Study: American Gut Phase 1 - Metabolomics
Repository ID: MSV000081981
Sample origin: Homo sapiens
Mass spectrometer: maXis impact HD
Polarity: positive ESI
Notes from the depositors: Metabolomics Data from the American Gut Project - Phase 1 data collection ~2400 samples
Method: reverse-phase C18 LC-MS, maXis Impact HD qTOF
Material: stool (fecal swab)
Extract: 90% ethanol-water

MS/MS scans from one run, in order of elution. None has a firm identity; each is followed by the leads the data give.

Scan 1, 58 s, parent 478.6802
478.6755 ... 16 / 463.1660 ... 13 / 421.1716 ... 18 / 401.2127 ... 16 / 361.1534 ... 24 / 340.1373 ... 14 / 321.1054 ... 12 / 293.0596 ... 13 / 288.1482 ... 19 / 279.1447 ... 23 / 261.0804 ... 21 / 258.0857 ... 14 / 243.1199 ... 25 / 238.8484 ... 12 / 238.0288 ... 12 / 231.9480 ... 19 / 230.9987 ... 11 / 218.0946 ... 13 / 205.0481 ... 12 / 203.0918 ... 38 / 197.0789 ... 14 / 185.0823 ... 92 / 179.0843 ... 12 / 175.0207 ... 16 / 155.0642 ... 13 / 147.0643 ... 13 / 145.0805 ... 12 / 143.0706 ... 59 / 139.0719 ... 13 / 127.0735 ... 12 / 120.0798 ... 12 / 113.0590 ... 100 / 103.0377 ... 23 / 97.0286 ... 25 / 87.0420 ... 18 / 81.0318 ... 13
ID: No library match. No formula scored well. Fragments with one fitting formula: 143.0706 C7H11O3+, 120.0798 C8H10N+, 97.0286 C5H5O2+.

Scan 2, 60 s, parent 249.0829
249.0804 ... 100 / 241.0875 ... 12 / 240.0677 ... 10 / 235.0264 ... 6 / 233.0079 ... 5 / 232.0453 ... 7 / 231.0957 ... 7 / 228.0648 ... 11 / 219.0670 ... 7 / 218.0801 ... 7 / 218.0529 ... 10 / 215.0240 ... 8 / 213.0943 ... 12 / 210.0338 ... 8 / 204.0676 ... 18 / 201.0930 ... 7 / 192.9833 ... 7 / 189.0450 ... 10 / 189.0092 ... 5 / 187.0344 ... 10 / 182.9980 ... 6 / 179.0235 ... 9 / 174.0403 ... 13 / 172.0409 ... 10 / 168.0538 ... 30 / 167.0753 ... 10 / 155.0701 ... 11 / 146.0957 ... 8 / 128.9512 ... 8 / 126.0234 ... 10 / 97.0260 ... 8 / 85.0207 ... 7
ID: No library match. No formula scored well. Fragments with one fitting formula: 155.0701 C8H11O3+.

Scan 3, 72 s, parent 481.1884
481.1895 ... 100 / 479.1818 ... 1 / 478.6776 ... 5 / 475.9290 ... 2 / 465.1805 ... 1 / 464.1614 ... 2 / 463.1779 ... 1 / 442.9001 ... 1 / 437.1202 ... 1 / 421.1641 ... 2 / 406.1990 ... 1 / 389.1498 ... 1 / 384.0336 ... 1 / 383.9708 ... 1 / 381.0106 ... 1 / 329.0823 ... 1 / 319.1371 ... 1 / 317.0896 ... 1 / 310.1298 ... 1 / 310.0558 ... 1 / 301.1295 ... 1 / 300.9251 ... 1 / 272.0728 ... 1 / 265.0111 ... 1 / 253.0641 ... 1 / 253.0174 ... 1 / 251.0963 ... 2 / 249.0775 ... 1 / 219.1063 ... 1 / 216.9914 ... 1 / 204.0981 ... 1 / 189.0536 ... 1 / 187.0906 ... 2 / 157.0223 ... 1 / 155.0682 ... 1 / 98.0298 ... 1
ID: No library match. No formula scored well. Neutral losses: NH3 to 464.1614, H2O to 463.1779.
